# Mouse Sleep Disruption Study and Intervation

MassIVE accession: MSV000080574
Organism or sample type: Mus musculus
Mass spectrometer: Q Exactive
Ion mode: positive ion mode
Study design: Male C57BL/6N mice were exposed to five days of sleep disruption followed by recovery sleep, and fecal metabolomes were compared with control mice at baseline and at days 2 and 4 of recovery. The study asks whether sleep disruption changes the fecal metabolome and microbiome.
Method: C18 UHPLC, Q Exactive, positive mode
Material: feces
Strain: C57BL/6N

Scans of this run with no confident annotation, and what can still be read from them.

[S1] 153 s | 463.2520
463.252 100 (precursor)
366.199 26
320.193 28
267.131 20 (C8H19N4O6+ (C15H16 lost))
249.120 4 (C8H17N4O5+)
221.126 4
140.068 6
131.049 4 (C9H7O+)
120.081 11 (C8H10N+)
116.070 12 (C5H10NO2+)
86.097 36 (C5H12N+)
84.081 10 (C5H10N+)
72.081 16 (C4H10N+)
70.065 26 (C4H8N+)
Annotation: C23H35N4O6+; most likely C23H34N4O6 as [M+H]+. No structure assigned. This scan alone may not settle the call.

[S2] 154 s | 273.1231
273.123 98 (precursor)
256.134 9
232.929 3
196.112 3
168.081 4
162.055 33 (C9H8NO2+ (C6H9NO lost))
131.049 10 (C9H7O+ (C6H10N2O2 lost))
107.086 6 (C8H11+ (C7H6N2O3 lost))
95.086 7 (C7H11+ (C8H6N2O3 lost))
93.070 3
86.096 3
85.084 4
84.081 100 (C5H10N+ (C10H7NO3 lost))
56.965 4
Annotation: Ion formula probably C15H17N2O3+.
Possible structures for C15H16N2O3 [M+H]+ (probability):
  N-(2-oxochromen-6-yl)piperidine-2-carboxamide, O=C(Nc1ccc2oc(=O)ccc2c1)C1CCCCN1 0.07
  1-oxo-2-[(3S)-2-oxoazepan-3-yl]-3H-isoindole-4-carbaldehyde, O=Cc1cccc2c1CN(C1CCCCNC1=O)C2=O 0.04
  4-methyl-2-[(3S)-2-oxoazepan-3-yl]isoindole-1,3-dione, Cc1cccc2c1C(=O)N(C1CCCCNC1=O)C2=O 0.03
  other 0.86

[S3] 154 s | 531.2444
531.243 76 (precursor)
375.143 15 (C20H23O7+ (C6H12N4O lost))
357.133 15 (C20H21O6+ (C6H14N4O2 lost))
182.081 17 (C9H12NO3+)
164.070 14 (C9H10NO2+)
157.109 100 (C6H13N4O+)
140.068 31
116.071 11 (C5H10NO2+)
115.087 32 (C5H11N2O+)
114.102 14 (C5H12N3+)
98.060 28 (C5H8NO+)
86.097 33 (C5H12N+)
72.081 23 (C4H10N+)
70.065 28 (C4H8N+)
Annotation: Ion formula probably C26H35N4O8+.

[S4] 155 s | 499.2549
499.254 100 (precursor)
455.229 12
358.174 26
322.212 25
234.112 39 (C13H16NO3+)
177.054 62 (C10H9O3+)
140.068 40 (C5H11NNaO2+)
120.081 29 (C8H10N+)
116.070 30 (C5H10NO2+)
110.071 29 (C5H8N3+)
86.096 82 (C5H12N+)
84.081 21 (C5H10N+)
72.081 38 (C4H10N+)
70.065 77 (C4H8N+)
Annotation: C24H36N4NaO6+; most likely C24H36N4O6 as [M+Na]+. No structure assigned. This scan alone may not settle the call.
Possible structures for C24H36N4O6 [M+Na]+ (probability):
  CCC(C)C(N)C(=O)NC(C(=O)NC(Cc1ccccc1)C(=O)N1CCCC1C(=O)O)C(C)O (in silico) 0.07
  CCC(C)C(NC(=O)C(N)C(C)O)C(=O)NC(Cc1ccccc1)C(=O)N1CCCC1C(=O)O (in silico) 0.03
  other 0.90

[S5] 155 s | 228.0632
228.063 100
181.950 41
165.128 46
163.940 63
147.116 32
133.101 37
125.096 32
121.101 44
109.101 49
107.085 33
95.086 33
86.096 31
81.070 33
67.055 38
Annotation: Reads as iron adduct ion (FeC4H18N3O4+). This scan alone may not settle the call.

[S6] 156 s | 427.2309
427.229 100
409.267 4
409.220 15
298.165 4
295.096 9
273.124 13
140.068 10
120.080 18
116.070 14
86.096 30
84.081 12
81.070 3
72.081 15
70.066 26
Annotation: Precursor loses H2O to 409.220. Low-mass fragments fit 120.080 C8H10N+, 116.070 C5H10NO2+, 86.096 C5H12N+, 84.081 C5H10N+, 81.070 C6H9+, 72.081 C4H10N+, 70.066 C4H8N+. Possible markers: 120.080 (phenylalanine immonium), 86.096 (leucine or isoleucine immonium), 84.081 (lysine or pipecolate immonium). Tentative formulas, best first: C21H32N4NaO4+ (88% of fragment height). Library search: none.

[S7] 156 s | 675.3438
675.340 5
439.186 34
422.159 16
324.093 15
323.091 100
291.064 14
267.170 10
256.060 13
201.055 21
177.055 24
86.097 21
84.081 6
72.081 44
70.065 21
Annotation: Low-mass fragments fit 86.097 C5H12N+, 84.081 C5H10N+, 72.081 C4H10N+, 70.065 C4H8N+. Possible markers: 86.097 (leucine or isoleucine immonium), 70.065 (proline immonium). No confident formula. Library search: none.

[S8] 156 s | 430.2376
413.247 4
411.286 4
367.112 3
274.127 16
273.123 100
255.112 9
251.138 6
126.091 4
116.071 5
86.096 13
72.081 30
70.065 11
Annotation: Low-mass fragments fit 116.071 C5H10NO2+, 86.096 C5H12N+, 72.081 C4H10N+, 70.065 C4H8N+. No confident formula. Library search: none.
